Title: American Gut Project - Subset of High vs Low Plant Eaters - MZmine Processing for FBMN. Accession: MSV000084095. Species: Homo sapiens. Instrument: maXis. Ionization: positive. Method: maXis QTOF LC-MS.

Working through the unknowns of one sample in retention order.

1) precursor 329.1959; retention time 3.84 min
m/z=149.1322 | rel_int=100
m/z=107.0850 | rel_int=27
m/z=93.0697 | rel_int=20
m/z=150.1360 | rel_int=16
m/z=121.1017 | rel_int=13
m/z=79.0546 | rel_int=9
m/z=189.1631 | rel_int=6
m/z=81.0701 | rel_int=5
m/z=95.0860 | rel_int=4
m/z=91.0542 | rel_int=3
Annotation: C17H29O6+; most likely C17H28O6 as [M+H]+. No structure assigned. Likely class: Carboxylic acids and derivatives.
Assigned peaks: m/z 189.1631 C14H21+; m/z 149.1322 C11H17+; m/z 121.1017 C9H13+; m/z 107.0850 C8H11+; m/z 95.0860 C7H11+; m/z 93.0697 C7H9+; m/z 81.0701 C6H9+; m/z 79.0546 C6H7+

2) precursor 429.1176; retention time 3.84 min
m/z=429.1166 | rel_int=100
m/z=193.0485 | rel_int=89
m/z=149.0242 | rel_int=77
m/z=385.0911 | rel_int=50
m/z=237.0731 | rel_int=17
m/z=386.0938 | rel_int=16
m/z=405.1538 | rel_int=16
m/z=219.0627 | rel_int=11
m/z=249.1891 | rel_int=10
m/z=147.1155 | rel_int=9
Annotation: Best ion formula, uncertain: C22H21O9+.

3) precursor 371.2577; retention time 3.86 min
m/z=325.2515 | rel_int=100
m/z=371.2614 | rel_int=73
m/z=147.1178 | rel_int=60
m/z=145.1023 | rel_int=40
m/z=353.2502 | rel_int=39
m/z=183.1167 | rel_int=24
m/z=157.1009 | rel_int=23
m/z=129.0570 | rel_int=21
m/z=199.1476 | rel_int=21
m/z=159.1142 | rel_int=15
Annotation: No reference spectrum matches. No confident formula. Neutral losses: CH2O2 to 325.2515. Low-mass fragments fit 157.1009 C12H13+.

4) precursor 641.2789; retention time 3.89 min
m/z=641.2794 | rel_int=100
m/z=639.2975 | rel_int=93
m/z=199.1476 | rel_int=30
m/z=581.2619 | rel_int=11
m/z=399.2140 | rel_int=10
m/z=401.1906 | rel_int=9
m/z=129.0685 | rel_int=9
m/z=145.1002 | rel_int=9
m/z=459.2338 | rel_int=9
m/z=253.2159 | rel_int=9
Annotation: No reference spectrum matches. No confident formula.

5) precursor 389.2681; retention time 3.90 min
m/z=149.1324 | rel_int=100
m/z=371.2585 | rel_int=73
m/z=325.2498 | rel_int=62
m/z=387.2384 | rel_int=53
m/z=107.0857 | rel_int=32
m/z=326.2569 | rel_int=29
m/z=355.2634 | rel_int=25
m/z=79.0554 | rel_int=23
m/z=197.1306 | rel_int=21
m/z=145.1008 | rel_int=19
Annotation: Composition C24H37O4+; not identified further. This scan alone may not settle the call.

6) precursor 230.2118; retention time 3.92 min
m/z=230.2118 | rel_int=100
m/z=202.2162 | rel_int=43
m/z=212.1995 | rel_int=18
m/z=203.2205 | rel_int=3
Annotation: C13H28NO2+; most likely C13H27NO2 as [M+H]+. No structure assigned. This scan alone may not settle the call.
Assigned peaks: m/z 230.2118 precursor; m/z 202.2162 C12H28NO+

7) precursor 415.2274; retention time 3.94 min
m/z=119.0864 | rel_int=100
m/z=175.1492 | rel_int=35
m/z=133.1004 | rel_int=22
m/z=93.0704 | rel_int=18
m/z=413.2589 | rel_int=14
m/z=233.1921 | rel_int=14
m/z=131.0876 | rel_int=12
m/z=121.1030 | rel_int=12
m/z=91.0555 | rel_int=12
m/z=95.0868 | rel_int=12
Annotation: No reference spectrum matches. No confident formula. Low-mass fragments fit 93.0704 C7H9+.

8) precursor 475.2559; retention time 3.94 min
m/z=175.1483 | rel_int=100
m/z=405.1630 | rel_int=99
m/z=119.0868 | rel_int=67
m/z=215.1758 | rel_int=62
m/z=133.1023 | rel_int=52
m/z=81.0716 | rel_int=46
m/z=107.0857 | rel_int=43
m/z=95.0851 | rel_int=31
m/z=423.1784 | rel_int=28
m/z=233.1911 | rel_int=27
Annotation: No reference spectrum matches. No confident formula. Low-mass fragments fit 107.0857 C8H11+, 95.0851 C7H11+.

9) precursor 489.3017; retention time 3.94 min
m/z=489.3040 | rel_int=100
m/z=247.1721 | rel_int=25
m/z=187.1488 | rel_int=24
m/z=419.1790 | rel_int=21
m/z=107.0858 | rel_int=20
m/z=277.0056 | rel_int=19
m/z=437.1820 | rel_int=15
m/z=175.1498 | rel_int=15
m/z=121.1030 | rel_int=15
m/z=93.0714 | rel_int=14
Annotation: Best ion formula, uncertain: C27H46NaO4S+. This scan alone may not settle the call.

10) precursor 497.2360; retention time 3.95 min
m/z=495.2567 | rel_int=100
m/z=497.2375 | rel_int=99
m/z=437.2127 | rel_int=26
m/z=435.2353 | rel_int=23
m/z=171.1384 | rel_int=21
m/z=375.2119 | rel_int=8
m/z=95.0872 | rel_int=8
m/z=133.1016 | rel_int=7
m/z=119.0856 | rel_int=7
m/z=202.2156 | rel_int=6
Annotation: Best ion formula, uncertain: C23H38NaO10+. This ion alone may not settle the call.

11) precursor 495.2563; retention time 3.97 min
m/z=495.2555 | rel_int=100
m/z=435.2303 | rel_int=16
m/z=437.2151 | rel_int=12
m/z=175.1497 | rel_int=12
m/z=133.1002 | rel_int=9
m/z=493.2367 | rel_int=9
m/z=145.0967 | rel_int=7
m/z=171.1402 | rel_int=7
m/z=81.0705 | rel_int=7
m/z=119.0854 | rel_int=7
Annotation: Best ion formula, uncertain: C24H40NaO9+.

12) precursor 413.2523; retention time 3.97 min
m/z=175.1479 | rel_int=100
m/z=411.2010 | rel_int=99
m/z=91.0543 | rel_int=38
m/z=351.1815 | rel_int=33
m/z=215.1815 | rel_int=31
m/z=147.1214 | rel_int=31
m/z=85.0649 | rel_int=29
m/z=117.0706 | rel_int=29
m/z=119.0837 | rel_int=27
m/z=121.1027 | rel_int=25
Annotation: Best ion formula, uncertain: C22H37O7+. This scan alone may not settle the call.

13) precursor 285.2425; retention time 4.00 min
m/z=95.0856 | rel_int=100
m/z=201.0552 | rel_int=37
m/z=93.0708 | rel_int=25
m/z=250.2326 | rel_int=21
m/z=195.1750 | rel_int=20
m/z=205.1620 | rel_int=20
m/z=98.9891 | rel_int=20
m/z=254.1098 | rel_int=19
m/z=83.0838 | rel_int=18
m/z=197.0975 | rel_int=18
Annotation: Composition C17H33O3+; not identified further. Some main peaks are unassigned, so the spectrum may be mixed.

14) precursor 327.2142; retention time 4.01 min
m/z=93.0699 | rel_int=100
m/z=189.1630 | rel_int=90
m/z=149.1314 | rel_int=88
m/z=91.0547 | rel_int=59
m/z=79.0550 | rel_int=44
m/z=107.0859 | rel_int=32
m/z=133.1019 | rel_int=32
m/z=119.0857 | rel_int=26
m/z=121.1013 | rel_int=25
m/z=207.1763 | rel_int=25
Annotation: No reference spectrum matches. No confident formula. Low-mass fragments fit 121.1013 C9H13+, 119.0857 C9H11+, 107.0859 C8H11+, 93.0699 C7H9+, 91.0547 C7H7+.

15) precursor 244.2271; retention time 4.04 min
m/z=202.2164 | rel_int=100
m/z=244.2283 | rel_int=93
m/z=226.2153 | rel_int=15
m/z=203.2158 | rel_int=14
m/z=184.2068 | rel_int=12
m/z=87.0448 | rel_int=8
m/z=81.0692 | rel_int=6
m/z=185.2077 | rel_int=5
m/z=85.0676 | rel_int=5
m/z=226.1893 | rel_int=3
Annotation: C14H30NO2+; most likely C14H29NO2 as [M+H]+. No structure assigned. This scan alone may not settle the call.
Assigned peaks: m/z 244.2283 precursor; m/z 202.2164 C12H28NO+; m/z 184.2068 C12H26N+; m/z 87.0448 C4H7O2+; m/z 81.0692 C6H9+

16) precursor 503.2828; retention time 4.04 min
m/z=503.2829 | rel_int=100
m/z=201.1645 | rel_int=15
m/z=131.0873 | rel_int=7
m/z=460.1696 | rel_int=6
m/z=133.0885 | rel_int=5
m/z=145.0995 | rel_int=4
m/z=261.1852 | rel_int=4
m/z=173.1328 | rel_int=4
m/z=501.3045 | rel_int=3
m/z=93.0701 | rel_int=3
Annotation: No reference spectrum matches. No confident formula. Low-mass fragments fit 173.1328 C13H17+, 93.0701 C7H9+.

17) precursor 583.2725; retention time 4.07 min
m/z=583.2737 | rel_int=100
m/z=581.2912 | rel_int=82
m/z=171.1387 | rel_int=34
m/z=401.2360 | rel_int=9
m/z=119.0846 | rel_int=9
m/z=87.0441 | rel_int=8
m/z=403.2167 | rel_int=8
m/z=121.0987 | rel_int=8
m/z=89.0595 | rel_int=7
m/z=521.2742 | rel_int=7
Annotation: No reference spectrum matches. No confident formula. Low-mass fragments fit 171.1387 C10H19O2+, 89.0595 C4H9O2+, 87.0441 C4H7O2+.

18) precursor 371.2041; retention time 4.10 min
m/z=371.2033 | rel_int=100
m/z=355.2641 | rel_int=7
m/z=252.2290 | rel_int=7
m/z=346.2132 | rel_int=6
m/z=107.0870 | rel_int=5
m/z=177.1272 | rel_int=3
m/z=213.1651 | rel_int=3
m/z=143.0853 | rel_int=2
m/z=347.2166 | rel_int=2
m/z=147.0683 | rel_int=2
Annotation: Best ion formula, uncertain: C17H32NaO7+. This ion alone may not settle the call.

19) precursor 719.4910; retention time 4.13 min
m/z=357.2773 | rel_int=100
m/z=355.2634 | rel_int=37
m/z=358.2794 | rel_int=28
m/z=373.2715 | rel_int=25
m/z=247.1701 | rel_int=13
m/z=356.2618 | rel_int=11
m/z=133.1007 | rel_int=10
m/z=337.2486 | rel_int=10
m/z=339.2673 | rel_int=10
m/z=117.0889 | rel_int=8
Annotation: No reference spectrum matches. No confident formula. Low-mass fragments fit 133.1007 C10H13+.

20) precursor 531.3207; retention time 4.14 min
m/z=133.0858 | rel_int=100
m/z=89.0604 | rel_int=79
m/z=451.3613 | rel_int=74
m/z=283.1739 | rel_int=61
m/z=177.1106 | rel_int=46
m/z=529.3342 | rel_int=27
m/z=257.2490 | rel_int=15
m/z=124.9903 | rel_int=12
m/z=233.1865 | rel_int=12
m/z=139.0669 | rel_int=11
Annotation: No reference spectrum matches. No confident formula. Low-mass fragments fit 133.0858 C6H13O3+.

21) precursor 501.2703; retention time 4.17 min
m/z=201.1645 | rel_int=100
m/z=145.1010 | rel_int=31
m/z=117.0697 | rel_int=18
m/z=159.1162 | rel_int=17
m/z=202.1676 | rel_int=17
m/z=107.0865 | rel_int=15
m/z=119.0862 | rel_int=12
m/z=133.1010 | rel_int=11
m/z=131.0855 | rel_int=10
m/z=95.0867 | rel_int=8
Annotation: C25H41O10+; most likely C25H40O10 as [M+H]+. No structure assigned.
Assigned peaks: m/z 201.1645 C15H21+; m/z 159.1162 C12H15+; m/z 145.1010 C11H13+; m/z 133.1010 C10H13+; m/z 131.0855 C10H11+; m/z 119.0862 C9H11+; m/z 117.0697 C9H9+; m/z 107.0865 C8H11+

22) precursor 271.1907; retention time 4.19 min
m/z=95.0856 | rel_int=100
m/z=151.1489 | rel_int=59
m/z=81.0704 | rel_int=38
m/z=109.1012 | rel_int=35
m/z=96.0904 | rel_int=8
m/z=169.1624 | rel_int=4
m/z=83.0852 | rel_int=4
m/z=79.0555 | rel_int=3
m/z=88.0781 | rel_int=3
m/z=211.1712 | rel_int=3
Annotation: C15H27O4+; most likely C15H26O4 as [M+H]+. No structure assigned.
Assigned peaks: m/z 151.1489 C11H19+; m/z 109.1012 C8H13+; m/z 95.0856 C7H11+; m/z 81.0704 C6H9+

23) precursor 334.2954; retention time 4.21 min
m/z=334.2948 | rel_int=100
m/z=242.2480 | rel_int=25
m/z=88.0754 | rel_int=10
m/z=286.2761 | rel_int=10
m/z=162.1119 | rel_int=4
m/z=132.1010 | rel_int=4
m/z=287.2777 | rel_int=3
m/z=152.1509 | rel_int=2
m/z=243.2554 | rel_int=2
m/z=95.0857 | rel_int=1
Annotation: Best ion formula, uncertain: C18H40NO4+. This ion alone may not settle the call.
Assigned peaks: m/z 334.2948 precursor; m/z 242.2480 C15H32NO+; m/z 162.1119 C7H16NO3+; m/z 95.0857 C7H11+; m/z 88.0754 C4H10NO+

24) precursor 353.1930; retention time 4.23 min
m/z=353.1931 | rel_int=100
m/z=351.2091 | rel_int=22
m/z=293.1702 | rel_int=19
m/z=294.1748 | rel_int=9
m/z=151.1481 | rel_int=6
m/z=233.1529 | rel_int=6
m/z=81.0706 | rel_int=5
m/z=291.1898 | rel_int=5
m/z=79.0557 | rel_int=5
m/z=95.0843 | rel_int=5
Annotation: Best ion formula, uncertain: C17H30NaO6+. This scan alone may not settle the call.

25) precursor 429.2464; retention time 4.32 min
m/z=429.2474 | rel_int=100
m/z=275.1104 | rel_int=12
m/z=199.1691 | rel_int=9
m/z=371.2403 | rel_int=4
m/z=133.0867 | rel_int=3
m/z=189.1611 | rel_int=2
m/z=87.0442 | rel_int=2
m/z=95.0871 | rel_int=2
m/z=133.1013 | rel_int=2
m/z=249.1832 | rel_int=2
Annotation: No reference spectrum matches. No confident formula. Neutral losses: C6H12O6 to 249.1832. Low-mass fragments fit 133.1013 C10H13+, 87.0442 C4H7O2+.

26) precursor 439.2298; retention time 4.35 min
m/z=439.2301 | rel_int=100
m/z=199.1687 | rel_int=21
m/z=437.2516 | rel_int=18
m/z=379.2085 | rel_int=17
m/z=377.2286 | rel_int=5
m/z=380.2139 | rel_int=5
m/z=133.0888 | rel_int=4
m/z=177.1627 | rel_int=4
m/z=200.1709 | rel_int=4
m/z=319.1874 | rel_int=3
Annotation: Best ion formula, uncertain: C21H36NaO8+. This scan alone may not settle the call.
Assigned peaks: m/z 439.2301 precursor; m/z 379.2085 C19H32NaO6+; m/z 319.1874 C17H28NaO4+; m/z 199.1687 C12H23O2+

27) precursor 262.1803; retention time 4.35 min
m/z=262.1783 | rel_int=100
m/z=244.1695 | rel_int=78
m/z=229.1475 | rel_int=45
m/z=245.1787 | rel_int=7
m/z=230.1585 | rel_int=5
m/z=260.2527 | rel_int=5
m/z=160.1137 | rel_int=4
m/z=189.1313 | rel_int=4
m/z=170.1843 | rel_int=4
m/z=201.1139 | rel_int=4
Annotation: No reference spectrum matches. No confident formula. Neutral losses: H2O to 244.1695.

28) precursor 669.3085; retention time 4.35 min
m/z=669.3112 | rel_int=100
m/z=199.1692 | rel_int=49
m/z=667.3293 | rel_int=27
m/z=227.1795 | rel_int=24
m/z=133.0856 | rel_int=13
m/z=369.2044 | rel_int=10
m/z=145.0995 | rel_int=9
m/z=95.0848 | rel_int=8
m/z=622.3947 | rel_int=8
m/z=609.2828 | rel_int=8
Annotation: Best ion formula, uncertain: C31H50NaO14+. This scan alone may not settle the call.
Assigned peaks: m/z 669.3112 precursor; m/z 369.2044 C21H30NaO4+; m/z 227.1795 C17H23+; m/z 199.1692 C12H23O2+; m/z 133.0856 C6H13O3+; m/z 95.0848 C7H11+

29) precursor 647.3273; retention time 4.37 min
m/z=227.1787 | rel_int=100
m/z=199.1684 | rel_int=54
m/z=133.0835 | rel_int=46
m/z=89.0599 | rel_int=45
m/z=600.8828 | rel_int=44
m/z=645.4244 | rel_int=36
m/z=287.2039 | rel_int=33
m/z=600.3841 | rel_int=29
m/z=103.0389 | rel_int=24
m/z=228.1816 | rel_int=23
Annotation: Best ion formula, uncertain: C31H51O14+.

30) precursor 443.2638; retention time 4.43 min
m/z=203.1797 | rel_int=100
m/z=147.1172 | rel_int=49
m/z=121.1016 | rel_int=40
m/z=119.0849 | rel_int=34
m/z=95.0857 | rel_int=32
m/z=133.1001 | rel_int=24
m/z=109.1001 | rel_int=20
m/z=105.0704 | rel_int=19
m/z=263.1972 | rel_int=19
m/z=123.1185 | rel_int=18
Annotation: Best ion formula, uncertain: C23H39O8+. This scan alone may not settle the call.
Assigned peaks: m/z 203.1797 C15H23+; m/z 147.1172 C11H15+; m/z 121.1016 C9H13+; m/z 119.0849 C9H11+; m/z 105.0704 C8H9+; m/z 95.0857 C7H11+
Ranked candidates for C23H38O8 [M+H]+: Cochliobolin E, CC(=O)OCC1C2C(COC3OC(CO)C(O)C(O)C3O)=C(C)C1(C)CCC2C(C)C 11%; something else 89%

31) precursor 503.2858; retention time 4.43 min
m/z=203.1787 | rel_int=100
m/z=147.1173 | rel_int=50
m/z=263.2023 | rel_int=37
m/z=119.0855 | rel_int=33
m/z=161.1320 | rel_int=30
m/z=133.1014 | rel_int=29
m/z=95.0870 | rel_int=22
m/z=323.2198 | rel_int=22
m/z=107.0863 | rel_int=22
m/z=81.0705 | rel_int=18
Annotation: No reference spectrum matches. No confident formula. Low-mass fragments fit 147.1173 C11H15+, 133.1014 C10H13+, 119.0855 C9H11+, 81.0705 C6H9+.

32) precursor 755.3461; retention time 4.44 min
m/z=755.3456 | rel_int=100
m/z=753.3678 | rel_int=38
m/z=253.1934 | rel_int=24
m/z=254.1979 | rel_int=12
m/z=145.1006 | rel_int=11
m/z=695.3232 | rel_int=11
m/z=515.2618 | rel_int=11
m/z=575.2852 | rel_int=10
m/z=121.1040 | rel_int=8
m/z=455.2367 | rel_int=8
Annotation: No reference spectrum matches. No confident formula. Neutral losses: C6H12O6 to 575.2852.

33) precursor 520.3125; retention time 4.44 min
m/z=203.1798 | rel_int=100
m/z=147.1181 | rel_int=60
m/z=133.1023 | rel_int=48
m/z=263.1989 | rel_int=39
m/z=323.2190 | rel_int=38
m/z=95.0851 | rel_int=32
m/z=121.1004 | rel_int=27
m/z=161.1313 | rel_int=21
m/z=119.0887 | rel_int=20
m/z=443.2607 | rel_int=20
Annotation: Composition C25H46NO10+; not identified further. This scan alone may not settle the call.

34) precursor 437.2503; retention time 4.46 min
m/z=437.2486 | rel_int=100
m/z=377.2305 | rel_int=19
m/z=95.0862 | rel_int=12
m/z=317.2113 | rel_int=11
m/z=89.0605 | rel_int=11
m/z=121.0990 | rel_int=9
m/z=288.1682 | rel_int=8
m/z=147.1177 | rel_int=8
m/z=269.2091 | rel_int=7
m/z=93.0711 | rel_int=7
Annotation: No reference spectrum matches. No confident formula. Neutral losses: C2H4O2 to 377.2305. Low-mass fragments fit 95.0862 C7H11+.
